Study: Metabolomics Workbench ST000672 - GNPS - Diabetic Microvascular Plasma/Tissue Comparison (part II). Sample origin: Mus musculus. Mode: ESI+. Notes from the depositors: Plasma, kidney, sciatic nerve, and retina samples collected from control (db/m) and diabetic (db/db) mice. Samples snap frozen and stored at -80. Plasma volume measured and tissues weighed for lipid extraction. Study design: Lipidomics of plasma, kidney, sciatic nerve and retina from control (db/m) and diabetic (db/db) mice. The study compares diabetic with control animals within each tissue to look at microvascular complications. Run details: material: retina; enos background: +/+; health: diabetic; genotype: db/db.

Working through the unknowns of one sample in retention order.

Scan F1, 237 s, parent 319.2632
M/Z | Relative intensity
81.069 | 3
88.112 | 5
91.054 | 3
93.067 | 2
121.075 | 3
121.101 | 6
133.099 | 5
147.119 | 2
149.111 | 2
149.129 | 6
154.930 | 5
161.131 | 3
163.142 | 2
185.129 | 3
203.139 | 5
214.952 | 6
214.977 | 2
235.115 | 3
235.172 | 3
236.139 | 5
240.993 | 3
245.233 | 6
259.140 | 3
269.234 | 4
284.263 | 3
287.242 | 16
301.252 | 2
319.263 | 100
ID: Best ion formula, uncertain: C21H35O2+.

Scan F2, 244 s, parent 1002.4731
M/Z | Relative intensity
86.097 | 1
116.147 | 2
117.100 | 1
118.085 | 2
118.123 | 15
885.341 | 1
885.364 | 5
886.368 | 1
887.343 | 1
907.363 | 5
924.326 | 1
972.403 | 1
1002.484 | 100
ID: Low-mass fragments fit 118.123 C6H16NO+, 86.097 C5H12N+. Formula: undetermined. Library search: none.

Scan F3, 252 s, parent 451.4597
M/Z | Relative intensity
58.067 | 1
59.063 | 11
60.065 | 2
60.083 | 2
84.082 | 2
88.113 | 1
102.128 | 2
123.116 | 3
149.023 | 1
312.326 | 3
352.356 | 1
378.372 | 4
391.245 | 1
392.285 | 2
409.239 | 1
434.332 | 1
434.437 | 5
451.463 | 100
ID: Likely formula C29H58N2O ([M+H]+, ion C29H59N2O+).
Ranked candidates for C29H58N2O [M+H]+: 0.22 CCCCCCCCCCCCCCCCCCCC(=O)NC1CC(C)(C)NC(C)(C)C1 (in silico); 0.78 none of these
Annotated peaks: 84.082 C5H10N+; 88.113 C5H14N+; 102.128 C6H16N+; 123.116 C9H15+; 312.326 C20H42NO+; 352.356 C23H46NO+ loss of C6H13N; 378.372 C25H48NO+ loss of C4H11N; 434.437 C29H56NO+ loss of NH3; 451.463 C29H59N2O+ precursor

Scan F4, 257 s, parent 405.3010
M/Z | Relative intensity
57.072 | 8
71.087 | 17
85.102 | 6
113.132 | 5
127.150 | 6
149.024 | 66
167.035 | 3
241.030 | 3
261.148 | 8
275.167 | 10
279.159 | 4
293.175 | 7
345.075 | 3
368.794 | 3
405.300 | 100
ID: Tentatively 2-O-(6-methylheptyl) 1-O-nonyl benzene-1,2-dicarboxylate, CCCCCCCCCOC(=O)c1ccccc1C(=O)OCCCCCC(C)C or a related isomer (C25H40O4, [M+H]+). Class: Benzene and substituted derivatives.
Annotated peaks: 85.102 C6H13+; 113.132 C8H17+; 149.024 C8H5O3+; 167.035 C8H7O4+; 261.148 C16H21O3+; 275.167 C17H23O3+; 279.159 C16H23O4+; 293.175 C17H25O4+; 405.300 C25H41O4+ precursor

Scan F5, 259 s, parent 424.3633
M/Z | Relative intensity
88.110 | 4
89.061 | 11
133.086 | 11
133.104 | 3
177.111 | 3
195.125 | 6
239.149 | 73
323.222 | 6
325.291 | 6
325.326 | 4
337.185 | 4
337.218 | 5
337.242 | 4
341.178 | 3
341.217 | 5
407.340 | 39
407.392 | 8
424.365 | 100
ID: Best ion formula, uncertain: C22H50NO6+.
Ranked candidates for C22H46O6 [M+NH4]+: 0.19 Laureth-5, CCCCCCCCCCCCOCCOCCOCCOCCOCCO; 0.81 none of these
Annotated peaks: 239.149 C10H23O6+; 407.340 C22H47O6+ loss of NH3; 424.365 C22H50NO6+ precursor

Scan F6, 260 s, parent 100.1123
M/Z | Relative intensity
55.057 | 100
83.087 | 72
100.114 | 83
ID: Mass differences fit NH3 to 83.087. Low-mass fragments fit 83.087 C6H11+. Formula: undetermined. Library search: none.

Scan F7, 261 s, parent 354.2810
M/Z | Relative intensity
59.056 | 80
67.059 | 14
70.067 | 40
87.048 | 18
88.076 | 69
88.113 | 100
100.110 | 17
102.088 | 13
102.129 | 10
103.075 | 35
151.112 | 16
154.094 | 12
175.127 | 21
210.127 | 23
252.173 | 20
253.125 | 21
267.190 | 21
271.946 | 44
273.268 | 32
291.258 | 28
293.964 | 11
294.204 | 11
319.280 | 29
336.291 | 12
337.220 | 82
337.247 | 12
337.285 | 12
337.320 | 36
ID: Low-mass fragments fit 102.129 C6H16N+, 88.113 C5H14N+, 88.076 C4H10NO+. Formula: undetermined. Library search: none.

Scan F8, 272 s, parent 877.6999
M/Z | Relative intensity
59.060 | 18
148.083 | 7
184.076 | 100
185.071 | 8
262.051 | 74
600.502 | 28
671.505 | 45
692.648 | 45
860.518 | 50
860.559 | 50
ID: Likely formula C48H94NO9P ([M+NH4]+, ion C48H98N2O9P+).

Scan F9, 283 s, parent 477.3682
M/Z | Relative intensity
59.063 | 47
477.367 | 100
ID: The ion is C28H49N2O4+. This ion alone may not settle the call.

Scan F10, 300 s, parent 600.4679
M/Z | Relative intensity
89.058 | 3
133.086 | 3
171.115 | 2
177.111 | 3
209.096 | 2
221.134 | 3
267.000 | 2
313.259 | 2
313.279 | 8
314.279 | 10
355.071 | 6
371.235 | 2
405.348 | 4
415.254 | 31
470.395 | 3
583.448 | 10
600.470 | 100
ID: The ion is C30H66NO10+. A better scan would help confirm this.
Annotated peaks: 133.086 C6H13O3+; 209.096 C15H13O+; 221.134 C17H17+; 313.279 C22H35N+•; 415.254 C18H39O10+; 600.470 C30H66NO10+ precursor

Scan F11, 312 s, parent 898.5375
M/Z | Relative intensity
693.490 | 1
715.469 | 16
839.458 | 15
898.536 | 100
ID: Best ion formula, uncertain: C45H82NNaO13P+. This ion alone may not settle the call.

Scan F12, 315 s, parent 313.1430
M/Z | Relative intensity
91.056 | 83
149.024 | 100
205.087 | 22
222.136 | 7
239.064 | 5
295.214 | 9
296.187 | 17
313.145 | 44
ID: [M+H]+ of C19H20O4; probably Benzyl butyl phthalate, CCCCOC(=O)c1ccccc1C(=O)OCc1ccccc1 or a near isomer. Class: Benzene and substituted derivatives. A better scan would help confirm this.
Ranked candidates for C19H20O4 [M+H]+: 0.80 Benzyl butyl phthalate, CCCCOC(=O)c1ccccc1C(=O)OCc1ccccc1; 0.20 none of these
Annotated peaks: 149.024 C8H5O3+; 205.087 C12H13O3+; 313.145 C19H21O4+ precursor

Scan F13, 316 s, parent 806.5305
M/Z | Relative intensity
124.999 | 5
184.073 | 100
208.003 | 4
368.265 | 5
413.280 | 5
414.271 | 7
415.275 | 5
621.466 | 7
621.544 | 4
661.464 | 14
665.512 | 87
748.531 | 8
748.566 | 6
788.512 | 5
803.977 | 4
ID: Best ion formula, uncertain: C45H77NO9P+. Class: Glycerophospholipids.
Annotated peaks: 124.999 C2H6O4P+; 184.073 C5H15NO4P+; 413.280 C23H42O4P+; 621.544 C39H73O5+; 748.531 C43H75NO7P+ loss of C2H2O2

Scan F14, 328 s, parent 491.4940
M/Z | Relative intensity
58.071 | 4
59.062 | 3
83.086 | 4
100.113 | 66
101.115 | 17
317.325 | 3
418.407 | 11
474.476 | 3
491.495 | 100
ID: Low-mass fragments fit 100.113 C6H14N+, 83.086 C6H11+. Tentative formulas, best first: C32H63N2O+ 0.31. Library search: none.

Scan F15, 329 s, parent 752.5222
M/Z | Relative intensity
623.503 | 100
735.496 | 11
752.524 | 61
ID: Best ion formula, uncertain: C40H76NNaO8P+. A better scan would help confirm this.
Annotated peaks: 735.496 C40H73NaO8P+ loss of NH3; 752.524 C40H76NNaO8P+ precursor
